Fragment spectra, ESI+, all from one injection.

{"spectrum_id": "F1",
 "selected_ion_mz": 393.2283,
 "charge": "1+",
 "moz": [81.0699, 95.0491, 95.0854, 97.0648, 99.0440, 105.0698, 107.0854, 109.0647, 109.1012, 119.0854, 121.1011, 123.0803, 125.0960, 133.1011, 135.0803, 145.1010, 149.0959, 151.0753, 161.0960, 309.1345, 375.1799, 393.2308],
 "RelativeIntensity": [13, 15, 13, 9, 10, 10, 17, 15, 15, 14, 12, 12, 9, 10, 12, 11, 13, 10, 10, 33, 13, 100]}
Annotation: Fragments with one fitting formula: 109.0647 C7H9O+, 107.0854 C8H11+, 95.0491 C6H7O+. Candidate ion formulas, none certain: C23H29N4O2+ (95% of fragment height). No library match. tR 6.8 min.

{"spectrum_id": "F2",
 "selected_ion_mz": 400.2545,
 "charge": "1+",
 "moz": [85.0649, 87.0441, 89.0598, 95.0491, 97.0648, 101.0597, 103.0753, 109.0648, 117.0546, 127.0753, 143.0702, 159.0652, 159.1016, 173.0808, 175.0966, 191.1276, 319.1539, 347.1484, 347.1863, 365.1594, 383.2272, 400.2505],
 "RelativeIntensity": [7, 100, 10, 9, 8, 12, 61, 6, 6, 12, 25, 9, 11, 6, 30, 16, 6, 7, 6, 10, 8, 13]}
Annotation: Candidate ion formulas, none certain: C17H38NO9+ (89% of fragment height). The first would be C17H34O9 as [M+NH4]+. If C17H38NO9+: fragments: 103.0753 C5H11O2+, 87.0441 C4H7O2+. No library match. tR 5.8 min.

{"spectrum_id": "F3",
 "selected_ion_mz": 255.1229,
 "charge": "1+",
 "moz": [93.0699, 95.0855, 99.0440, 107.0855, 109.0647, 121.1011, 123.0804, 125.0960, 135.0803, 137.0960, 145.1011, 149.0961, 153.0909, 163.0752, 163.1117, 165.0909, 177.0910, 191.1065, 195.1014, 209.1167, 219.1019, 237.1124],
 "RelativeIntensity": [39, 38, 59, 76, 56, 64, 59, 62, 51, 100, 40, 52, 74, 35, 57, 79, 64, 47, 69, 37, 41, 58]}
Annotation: Precursor loses H2O to 237.1124, C2H4O2 to 195.1014, CH2O2 + H2O to 191.1065, C6H10O4 to 109.0647. C13H19O5+; most likely C13H18O5 as [M+H]+. No structure assigned. A better scan would help confirm this. tR 5.4 min.

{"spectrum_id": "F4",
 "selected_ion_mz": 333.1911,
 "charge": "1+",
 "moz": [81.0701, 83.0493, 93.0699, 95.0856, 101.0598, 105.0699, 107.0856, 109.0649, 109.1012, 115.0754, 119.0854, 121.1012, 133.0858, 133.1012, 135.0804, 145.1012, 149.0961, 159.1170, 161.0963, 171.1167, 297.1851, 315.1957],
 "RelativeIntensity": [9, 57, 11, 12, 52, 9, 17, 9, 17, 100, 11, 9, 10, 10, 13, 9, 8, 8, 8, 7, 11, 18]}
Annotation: Tentative composition C16H29O7+. tR 8.8 min.

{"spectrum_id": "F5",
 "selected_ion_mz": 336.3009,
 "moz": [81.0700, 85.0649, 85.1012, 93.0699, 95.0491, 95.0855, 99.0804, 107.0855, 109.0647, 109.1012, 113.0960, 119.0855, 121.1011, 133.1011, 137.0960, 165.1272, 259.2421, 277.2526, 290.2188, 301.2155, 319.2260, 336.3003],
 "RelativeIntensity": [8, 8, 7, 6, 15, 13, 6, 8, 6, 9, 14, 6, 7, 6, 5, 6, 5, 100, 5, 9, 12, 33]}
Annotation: Fragments with one fitting formula: 113.0960 C7H13O+, 95.0855 C7H11+, 95.0491 C6H7O+. Candidate ion formulas, none certain: C20H38N3O+ (90% of fragment height). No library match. tR 10.1 min.

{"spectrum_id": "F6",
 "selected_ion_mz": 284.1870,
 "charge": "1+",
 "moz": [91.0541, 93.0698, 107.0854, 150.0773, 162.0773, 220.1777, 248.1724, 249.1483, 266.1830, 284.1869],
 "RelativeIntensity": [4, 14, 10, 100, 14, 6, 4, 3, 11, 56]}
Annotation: Fragment formulas: 162.0773 C7H8N5+, 150.0773 C6H8N5+, 93.0698 C7H9+. C16H22N5+; most likely C16H21N5 as [M+H]+. No structure assigned. tR 7.1 min.

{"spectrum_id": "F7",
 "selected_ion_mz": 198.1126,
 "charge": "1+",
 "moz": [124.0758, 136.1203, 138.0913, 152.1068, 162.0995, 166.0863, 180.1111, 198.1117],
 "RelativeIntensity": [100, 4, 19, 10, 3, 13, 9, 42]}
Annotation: Precursor loses CH4O to 166.0863, C2H4O2 to 138.0913. Fragment formulas: 166.0863 C9H12NO2+, 138.0913 C8H12NO+, 124.0758 C7H10NO+. C10H16NO3+; most likely C10H15NO3 as [M+H]+. No structure assigned. tR 5.1 min.

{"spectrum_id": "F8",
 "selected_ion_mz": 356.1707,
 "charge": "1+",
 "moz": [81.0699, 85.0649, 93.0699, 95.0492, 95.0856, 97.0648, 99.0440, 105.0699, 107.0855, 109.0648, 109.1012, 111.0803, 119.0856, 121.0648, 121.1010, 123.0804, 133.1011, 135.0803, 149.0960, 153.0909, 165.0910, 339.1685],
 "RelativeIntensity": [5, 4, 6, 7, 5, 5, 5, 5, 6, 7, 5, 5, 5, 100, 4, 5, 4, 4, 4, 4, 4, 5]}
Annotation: Tentative composition C17H26NO7+. This ion alone may not settle the call. tR 5.5 min.

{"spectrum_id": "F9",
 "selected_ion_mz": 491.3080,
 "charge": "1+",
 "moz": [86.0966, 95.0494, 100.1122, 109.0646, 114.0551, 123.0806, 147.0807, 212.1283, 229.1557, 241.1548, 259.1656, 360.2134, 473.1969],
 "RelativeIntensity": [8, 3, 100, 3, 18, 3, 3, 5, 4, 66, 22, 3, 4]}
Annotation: Fragments with one fitting formula: 114.0551 C5H8NO2+, 100.1122 C6H14N+, 86.0966 C5H12N+. Candidate ion formulas, none certain: C22H43N4O8+ (93% of fragment height). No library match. tR 5.0 min.

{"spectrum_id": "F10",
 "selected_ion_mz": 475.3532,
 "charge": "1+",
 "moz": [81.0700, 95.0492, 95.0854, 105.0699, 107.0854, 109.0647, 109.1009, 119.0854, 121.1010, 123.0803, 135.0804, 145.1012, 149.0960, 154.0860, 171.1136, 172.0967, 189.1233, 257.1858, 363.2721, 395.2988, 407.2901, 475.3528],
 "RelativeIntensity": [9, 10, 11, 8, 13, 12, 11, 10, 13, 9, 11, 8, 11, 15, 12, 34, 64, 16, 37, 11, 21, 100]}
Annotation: Precursor loses C5H8 to 407.2901. Fragments with one fitting formula: 172.0967 C8H14NO3+, 154.0860 C8H12NO2+, 107.0854 C8H11+. Formula: undetermined. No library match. tR 6.9 min.

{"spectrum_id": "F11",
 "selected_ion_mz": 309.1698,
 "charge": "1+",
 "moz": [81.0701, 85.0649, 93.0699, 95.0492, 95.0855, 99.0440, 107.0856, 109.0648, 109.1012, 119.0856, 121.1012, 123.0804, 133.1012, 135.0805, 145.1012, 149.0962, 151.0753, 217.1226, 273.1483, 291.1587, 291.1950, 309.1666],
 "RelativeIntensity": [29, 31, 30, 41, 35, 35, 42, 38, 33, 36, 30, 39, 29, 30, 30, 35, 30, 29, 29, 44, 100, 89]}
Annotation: Precursor loses H2O to 291.1587, 2 H2O to 273.1483. Peaks explained: 291.1587 C17H23O4+, 149.0962 C10H13O+, 119.0856 C9H11+, 109.0648 C7H9O+, 107.0856 C8H11+, 95.0492 C6H7O+. C17H25O5+; most likely C17H24O5 as [M+H]+. No structure assigned. tR 6.3 min.

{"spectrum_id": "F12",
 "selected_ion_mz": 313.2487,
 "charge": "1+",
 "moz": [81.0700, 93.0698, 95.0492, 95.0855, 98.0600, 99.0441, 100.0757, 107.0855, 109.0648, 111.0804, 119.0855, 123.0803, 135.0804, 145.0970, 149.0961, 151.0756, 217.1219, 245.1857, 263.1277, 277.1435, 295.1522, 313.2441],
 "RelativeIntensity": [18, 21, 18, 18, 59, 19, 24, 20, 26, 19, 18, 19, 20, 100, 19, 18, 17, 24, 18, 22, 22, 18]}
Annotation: Precursor loses C5H8 to 245.1857. Fragments with one fitting formula: 109.0648 C7H9O+, 100.0757 C5H10NO+, 98.0600 C5H8NO+. Candidate ion formulas, none certain: C17H33N2O3+ (86% of fragment height). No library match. tR 5.7 min.

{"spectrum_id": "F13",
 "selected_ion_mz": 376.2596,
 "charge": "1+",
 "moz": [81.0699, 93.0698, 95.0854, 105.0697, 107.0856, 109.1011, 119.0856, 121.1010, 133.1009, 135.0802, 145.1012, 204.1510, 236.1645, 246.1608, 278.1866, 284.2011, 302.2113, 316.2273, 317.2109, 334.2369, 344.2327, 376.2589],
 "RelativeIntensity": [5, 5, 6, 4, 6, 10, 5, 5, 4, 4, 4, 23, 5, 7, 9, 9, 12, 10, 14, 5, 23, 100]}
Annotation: Precursor loses CH4O to 344.2327. Assigned ions: 344.2327 C20H30N3O2+, 317.2109 C20H29O3+, 316.2273 C20H30NO2+, 302.2113 C19H28NO2+. C21H34N3O3+; most likely C21H33N3O3 as [M+H]+. No structure assigned. tR 9.6 min.

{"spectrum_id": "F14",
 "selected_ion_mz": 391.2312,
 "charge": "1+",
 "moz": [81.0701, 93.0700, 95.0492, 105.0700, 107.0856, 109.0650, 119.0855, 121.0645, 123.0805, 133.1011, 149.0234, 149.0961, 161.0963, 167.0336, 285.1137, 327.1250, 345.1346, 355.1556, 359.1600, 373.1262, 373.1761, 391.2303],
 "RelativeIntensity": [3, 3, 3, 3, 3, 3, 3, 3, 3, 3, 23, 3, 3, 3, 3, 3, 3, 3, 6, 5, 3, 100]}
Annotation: Tentative composition C17H36NaO8+. This ion alone may not settle the call. tR 5.4 min.

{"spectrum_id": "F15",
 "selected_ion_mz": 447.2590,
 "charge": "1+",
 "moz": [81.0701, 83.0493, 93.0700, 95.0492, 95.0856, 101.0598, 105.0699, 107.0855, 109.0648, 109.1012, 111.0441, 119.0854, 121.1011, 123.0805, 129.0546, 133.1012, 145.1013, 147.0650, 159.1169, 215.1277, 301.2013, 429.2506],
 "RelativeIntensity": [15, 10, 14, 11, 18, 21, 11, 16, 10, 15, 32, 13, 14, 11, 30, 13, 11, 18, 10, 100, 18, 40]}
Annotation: Precursor loses C6H10O4 to 301.2013. Fragment formulas: 215.1277 C11H19O4+, 147.0650 C6H11O4+, 129.0546 C6H9O3+, 111.0441 C6H7O2+, 101.0598 C5H9O2+, 95.0856 C7H11+. C22H39O9+; most likely C22H38O9 as [M+H]+. No structure assigned. tR 8.9 min.
Possible structures for C22H38O9 [M+H]+ (probability): CC(C)(COCC(C)(C)COC(=O)CCCCC(=O)O)COC(=O)CCCCC(=O)O (in silico), p=14% | CC(C)(CCOC(=O)CCCCC(=O)O)OCCC(C)(C)OC(=O)CCCCC(=O)O, p=5% | none of these, p=81%

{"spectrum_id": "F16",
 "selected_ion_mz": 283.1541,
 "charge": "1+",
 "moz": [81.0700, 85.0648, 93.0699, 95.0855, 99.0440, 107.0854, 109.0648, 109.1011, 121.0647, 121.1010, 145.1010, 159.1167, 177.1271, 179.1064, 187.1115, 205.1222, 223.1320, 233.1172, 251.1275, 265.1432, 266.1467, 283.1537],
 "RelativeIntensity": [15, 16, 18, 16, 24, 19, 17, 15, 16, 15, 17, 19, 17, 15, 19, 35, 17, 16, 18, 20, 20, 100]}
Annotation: Precursor loses H2O to 265.1432, CH4O to 251.1275, C2H4O2 to 223.1320. Peaks explained: 265.1432 C15H21O4+, 205.1222 C13H17O2+, 187.1115 C13H15O+, 99.0440 C5H7O2+. C15H23O5+; most likely C15H22O5 as [M+H]+. No structure assigned. tR 7.0 min.
Possible structures for C15H22O5 [M+H]+ (probability): artemisinin, CC1CCC2C(C)C(=O)OC3OC4(C)CCC1C32OO4, p=12% | CC1COC2OC3(C)CCC4C(C)C(=O)CC1C24OO3, p=7% | CCC1C(=O)OC2OC3(C)CCC4CCCC1C42OO3, p=5% | CC1CCC2CC(=O)OC3(C)OC4(C)CCC1C23OO4, p=4% | CC12CC3OC4CCC(=O)OC4CC3OC1CCCO2, p=4% | none of these, p=68%

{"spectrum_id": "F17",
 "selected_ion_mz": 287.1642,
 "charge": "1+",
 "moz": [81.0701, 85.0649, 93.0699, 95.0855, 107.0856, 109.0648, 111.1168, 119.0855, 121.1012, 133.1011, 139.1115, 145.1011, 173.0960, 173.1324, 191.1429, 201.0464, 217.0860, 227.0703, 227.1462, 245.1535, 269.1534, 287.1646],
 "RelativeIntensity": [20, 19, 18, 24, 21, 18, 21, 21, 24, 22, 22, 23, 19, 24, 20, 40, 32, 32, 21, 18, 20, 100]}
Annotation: Precursor loses H2O to 269.1534, C2H2O to 245.1535. Fragments: 217.0860 C13H13O3+, 173.1324 C13H17+, 139.1115 C9H15O+, 119.0855 C9H11+, 107.0856 C8H11+, 95.0855 C7H11+. Ion formula C18H23O3+; adduct and structure open. tR 7.3 min.

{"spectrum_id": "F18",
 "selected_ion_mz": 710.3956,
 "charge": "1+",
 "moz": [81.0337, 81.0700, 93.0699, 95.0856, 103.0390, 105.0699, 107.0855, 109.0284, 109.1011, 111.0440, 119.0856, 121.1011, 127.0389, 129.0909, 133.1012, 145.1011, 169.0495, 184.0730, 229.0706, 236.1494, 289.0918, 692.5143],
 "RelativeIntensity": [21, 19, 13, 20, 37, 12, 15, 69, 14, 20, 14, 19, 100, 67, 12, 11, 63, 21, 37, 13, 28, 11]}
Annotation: Fragments with one fitting formula: 129.0909 C7H13O2+, 127.0389 C6H7O3+, 109.0284 C6H5O2+. Formula: undetermined. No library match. tR 10.5 min.

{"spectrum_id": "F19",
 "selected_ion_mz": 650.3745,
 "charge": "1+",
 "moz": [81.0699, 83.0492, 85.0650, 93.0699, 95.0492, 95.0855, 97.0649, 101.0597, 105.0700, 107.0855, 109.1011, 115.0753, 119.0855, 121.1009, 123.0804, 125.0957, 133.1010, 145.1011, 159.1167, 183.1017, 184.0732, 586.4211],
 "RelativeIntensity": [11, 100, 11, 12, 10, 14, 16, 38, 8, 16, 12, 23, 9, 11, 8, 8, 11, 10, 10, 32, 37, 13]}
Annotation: Fragments with one fitting formula: 115.0753 C6H11O2+, 101.0597 C5H9O2+, 83.0492 C5H7O+. Formula: undetermined. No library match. tR 10.5 min.

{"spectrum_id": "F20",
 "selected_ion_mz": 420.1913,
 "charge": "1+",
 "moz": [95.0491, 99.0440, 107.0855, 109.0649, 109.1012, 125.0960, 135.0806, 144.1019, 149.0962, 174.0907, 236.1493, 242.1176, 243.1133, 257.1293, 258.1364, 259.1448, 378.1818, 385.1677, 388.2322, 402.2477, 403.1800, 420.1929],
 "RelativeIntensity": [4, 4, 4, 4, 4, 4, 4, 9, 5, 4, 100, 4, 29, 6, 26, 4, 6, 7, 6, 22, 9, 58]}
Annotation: Fragments with one fitting formula: 149.0962 C10H13O+, 144.1019 C7H14NO2+. Formula: undetermined. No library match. tR 5.5 min.

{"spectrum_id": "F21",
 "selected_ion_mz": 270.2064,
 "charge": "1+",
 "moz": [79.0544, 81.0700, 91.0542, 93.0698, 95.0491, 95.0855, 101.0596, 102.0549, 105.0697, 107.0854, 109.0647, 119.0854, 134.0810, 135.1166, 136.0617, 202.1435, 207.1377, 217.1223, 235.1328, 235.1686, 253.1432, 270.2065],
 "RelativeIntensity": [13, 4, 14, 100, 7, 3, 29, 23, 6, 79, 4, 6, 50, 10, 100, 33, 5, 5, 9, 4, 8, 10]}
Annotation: Precursor loses C5H8 to 202.1435. Peaks explained: 202.1435 C10H20NO3+, 134.0810 C5H12NO3+, 107.0854 C8H11+, 102.0549 C4H8NO2+, 101.0596 C5H9O2+, 93.0698 C7H9+. Tentative composition C15H28NO3+. tR 6.1 min.

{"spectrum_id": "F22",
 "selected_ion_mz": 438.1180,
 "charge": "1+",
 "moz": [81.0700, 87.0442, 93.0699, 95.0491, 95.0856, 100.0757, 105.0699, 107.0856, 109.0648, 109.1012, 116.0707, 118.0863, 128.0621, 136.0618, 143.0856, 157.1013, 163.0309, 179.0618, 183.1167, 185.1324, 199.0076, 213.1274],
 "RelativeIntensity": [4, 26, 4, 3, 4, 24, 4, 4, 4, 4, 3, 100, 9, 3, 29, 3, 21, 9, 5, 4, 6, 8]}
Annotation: Fragments with one fitting formula: 143.0856 C11H11+, 118.0863 C5H12NO2+, 87.0442 C4H7O2+. Formula: undetermined. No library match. tR 8.4 min.

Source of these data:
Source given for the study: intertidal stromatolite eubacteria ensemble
Acquired on: Q Exactive
Study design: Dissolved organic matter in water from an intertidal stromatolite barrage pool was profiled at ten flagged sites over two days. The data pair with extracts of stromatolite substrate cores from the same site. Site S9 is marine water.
Setting: stromatolite barrage pool
Material: pool water (dissolved organic matter)
Extract: methanol (100%)
Method: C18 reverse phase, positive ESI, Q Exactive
Site: S7
Project: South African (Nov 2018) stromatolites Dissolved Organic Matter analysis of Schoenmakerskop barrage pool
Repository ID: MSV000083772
